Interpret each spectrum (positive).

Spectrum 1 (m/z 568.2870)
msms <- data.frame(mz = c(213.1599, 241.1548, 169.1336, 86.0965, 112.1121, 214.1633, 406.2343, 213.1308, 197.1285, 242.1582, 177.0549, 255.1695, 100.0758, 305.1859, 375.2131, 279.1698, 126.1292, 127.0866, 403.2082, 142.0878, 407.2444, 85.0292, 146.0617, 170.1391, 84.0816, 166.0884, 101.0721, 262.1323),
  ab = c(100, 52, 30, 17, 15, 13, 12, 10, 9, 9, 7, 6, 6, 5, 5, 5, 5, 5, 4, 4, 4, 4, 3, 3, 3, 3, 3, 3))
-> Losses from the precursor: C6H10O5 to 406.2343. Tentative composition C27H42N3O10+. tR 193 s.

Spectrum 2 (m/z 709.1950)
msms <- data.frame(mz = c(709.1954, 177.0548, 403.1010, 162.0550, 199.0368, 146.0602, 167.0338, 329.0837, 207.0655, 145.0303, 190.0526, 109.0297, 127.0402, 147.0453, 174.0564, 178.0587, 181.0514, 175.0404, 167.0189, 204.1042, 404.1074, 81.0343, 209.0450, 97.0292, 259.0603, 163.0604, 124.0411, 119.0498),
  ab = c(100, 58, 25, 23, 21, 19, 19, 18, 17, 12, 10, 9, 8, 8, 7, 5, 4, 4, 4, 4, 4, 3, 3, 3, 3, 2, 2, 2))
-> Tentatively COc1cc(C=CC(=O)OCC2OC(COC(C)=O)(OC3OC(COC(C)=O)C(OC(C)=O)C(O)C3OC(C)=O)C(O)C2O)ccc1O or a related isomer (C30H38O18, [M+Na]+). Class: Carboxylic acids and derivatives. A better scan would help confirm this. tR 194 s.
Candidates for C30H38O18 [M+Na]+, with the chance of each: COc1cc(C=CC(=O)OC2C(O)C(CO)OC2(COC(C)=O)OC2OC(COC(C)=O)C(O)C(OC(C)=O)C2OC(C)=O)ccc1O, p=15% | COc1cc(C=CC(=O)OCC2OC(COC(C)=O)(OC3OC(COC(C)=O)C(OC(C)=O)C(O)C3OC(C)=O)C(O)C2O)ccc1O, p=14% | none of these, p=71%

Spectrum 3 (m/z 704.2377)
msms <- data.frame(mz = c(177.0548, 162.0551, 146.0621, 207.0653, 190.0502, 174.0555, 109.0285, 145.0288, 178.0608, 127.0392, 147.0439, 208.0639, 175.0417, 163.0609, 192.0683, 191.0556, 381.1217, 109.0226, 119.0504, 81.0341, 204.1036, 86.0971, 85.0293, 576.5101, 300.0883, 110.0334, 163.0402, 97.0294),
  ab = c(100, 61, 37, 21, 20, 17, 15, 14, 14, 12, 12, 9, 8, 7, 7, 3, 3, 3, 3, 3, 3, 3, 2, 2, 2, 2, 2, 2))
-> Assigned ions: 207.0653 C11H11O4+, 190.0502 C10H8NO3+, 177.0548 C10H9O3+, 174.0555 C10H8NO2+, 162.0551 C9H8NO2+, 109.0285 C6H5O2+. Tentative composition C30H42NO18+. tR 194 s.

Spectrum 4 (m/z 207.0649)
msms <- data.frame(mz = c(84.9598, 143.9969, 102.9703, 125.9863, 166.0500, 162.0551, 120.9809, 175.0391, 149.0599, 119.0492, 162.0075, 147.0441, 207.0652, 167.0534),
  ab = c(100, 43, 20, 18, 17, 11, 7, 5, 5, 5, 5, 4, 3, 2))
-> Probably not a sample metabolite as such: calcium adduct ion, CaC5H15N2O4+. tR 195 s.

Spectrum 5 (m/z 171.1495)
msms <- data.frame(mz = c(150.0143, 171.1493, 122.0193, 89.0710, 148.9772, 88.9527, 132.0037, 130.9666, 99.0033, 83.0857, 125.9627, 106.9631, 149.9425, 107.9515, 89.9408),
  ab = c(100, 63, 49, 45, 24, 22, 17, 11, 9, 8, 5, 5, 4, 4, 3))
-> Tentative composition C9H19N2O+. The call may need more than this one scan. Some main peaks are unassigned, so the spectrum may be mixed. tR 195 s.

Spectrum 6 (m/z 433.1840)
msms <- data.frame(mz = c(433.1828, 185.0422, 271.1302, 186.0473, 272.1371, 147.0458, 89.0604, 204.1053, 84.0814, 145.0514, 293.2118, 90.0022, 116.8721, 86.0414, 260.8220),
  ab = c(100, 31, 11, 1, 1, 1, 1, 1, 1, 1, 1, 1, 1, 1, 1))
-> Losses from the precursor: C6H10O5 to 271.1302. Main product ions: 271.1302 C15H20NaO3+, 185.0422 C6H10NaO5+. Tentative composition C21H30NaO8+. tR 196 s.

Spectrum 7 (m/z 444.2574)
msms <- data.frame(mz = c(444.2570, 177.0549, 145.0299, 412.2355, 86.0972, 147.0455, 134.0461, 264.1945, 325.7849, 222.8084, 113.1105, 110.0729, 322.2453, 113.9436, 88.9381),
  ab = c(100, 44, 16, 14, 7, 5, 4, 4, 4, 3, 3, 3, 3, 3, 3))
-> Tentative composition C20H39NNaO8+. Another ion of the same compound would help confirm this. tR 197 s.

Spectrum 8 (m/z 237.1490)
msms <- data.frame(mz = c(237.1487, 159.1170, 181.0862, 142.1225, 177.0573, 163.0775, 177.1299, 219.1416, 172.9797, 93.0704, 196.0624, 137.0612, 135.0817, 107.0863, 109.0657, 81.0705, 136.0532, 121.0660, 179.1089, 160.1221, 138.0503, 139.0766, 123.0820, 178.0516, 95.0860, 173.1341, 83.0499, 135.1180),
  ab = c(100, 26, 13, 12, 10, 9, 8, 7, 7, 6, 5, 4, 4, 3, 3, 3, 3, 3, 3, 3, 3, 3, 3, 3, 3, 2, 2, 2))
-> Losses from the precursor: C4H8 to 181.0862. Fragment formulas: 181.0862 C10H13O3+, 159.1170 C12H15+, 107.0863 C8H11+, 93.0704 C7H9+. C14H21O3+; most likely C14H20O3 as [M+H]+. No structure assigned. tR 199 s.

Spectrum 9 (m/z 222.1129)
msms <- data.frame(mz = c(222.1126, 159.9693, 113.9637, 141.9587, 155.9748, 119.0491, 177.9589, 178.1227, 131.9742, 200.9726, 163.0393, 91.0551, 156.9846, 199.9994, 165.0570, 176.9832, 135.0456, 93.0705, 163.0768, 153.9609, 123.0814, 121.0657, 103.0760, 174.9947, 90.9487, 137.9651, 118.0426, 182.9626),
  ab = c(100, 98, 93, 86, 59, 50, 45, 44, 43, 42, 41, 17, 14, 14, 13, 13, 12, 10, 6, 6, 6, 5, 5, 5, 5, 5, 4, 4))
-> Losses from the precursor: CO2 to 178.1227, C3H9N to 163.0393, C5H7NO3 to 93.0705. Composition C12H16NO3+; not identified further. A better scan would help confirm this. Some main peaks are unassigned, so the spectrum may be mixed. tR 199 s.

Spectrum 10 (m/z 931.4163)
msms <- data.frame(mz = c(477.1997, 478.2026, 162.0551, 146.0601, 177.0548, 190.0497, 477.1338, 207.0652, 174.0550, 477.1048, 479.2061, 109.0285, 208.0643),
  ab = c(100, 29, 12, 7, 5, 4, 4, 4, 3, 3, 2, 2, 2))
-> C50H60N4NaO12+; most likely C25H30N2O6 as [2M+Na]+. No structure assigned. Another ion of the same compound would help confirm this. tR 201 s.

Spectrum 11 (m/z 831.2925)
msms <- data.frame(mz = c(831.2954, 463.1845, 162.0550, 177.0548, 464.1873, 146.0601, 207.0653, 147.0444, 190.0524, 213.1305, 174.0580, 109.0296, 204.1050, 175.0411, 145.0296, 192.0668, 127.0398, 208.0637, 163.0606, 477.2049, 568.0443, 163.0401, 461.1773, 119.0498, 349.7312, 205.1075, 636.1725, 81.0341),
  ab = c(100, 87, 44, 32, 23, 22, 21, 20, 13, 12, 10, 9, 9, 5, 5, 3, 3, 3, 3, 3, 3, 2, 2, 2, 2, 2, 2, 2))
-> Tentative composition C41H48N2NaO15+. Another ion of the same compound would help confirm this. tR 202 s.

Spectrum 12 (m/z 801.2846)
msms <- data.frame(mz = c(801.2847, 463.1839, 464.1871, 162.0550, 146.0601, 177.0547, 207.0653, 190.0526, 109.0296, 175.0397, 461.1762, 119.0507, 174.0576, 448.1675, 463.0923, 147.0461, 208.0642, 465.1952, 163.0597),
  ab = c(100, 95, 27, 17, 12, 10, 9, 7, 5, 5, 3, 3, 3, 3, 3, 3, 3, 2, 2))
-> C40H46N2NaO14+; most likely C40H46N2O14 as [M+Na]+. No structure assigned. Another ion of the same compound would help confirm this. tR 203 s.

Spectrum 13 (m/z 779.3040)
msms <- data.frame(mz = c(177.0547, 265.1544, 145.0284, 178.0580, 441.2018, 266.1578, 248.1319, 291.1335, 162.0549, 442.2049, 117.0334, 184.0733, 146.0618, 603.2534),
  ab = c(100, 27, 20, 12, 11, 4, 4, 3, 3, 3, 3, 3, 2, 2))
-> Fragments: 441.2018 C24H29N2O6+, 265.1544 C14H21N2O3+, 177.0547 C10H9O3+, 145.0284 C9H5O2+. C40H47N2O14+; most likely C40H46N2O14 as [M+H]+. No structure assigned. tR 203 s.

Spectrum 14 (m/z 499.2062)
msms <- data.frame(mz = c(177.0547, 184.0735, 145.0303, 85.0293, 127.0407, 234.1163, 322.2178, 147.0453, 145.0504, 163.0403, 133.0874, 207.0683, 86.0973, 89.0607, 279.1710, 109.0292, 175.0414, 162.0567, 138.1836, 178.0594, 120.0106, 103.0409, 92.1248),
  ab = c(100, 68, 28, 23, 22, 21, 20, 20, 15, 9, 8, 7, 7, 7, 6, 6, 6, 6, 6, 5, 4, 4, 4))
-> By mass alone: 109.0292 C6H5O2+, 89.0607 C4H9O2+, 86.0973 C5H12N+, 85.0293 C4H5O2+. tR 204 s.

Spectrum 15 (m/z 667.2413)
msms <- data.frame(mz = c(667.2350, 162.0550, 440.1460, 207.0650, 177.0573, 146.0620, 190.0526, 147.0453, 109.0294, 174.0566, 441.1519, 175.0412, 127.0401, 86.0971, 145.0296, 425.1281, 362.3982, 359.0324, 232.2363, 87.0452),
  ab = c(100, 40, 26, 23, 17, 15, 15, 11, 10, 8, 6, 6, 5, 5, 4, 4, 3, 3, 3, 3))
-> By mass alone: 109.0294 C6H5O2+, 86.0971 C5H12N+. tR 204 s.

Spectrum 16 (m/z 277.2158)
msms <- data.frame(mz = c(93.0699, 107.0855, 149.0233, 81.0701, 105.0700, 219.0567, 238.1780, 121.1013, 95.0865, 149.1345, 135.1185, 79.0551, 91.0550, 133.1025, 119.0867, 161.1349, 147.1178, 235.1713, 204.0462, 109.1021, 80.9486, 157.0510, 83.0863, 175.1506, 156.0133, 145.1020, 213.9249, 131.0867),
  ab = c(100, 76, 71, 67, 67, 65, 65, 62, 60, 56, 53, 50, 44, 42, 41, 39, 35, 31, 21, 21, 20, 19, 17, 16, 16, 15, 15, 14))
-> By mass alone: 121.1013 C9H13+, 107.0855 C8H11+, 105.0700 C8H9+, 93.0699 C7H9+, 81.0701 C6H9+. tR 204 s.

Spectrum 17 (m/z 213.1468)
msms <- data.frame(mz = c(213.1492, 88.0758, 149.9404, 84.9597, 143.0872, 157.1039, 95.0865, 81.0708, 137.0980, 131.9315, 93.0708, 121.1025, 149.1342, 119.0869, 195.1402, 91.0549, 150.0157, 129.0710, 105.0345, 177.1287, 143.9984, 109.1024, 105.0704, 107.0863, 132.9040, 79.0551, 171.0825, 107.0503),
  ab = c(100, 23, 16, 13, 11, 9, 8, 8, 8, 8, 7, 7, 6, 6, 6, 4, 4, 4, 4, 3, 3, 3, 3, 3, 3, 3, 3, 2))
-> Not annotated. tR 205 s.

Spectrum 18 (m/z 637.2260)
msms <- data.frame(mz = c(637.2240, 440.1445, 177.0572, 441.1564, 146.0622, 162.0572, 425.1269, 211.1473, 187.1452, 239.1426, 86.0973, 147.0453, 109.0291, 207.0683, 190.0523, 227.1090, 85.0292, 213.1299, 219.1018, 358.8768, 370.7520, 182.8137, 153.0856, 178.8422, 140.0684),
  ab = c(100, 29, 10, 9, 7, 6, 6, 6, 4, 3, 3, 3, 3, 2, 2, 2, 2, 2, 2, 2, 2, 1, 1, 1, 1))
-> By mass alone: 109.0291 C6H5O2+, 86.0973 C5H12N+, 85.0292 C4H5O2+. tR 207 s.

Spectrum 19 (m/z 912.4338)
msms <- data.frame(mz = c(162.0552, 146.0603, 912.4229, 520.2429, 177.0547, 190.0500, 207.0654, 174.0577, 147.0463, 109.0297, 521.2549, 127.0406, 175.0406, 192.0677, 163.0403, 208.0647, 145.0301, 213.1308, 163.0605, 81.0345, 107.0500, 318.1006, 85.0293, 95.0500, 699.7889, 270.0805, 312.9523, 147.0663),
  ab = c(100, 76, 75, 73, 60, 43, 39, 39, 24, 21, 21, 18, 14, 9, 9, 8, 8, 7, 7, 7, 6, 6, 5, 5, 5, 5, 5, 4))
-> By mass alone: 107.0500 C7H7O+, 95.0500 C6H7O+, 85.0293 C4H5O2+, 81.0345 C5H5O+. tR 207 s.

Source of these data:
Organism: Zea mays
MS platform: Q-Exactive
Preparation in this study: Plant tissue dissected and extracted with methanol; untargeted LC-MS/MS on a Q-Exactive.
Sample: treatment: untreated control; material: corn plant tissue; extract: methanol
Title: Corn-Bacillus Interaction V
Accession: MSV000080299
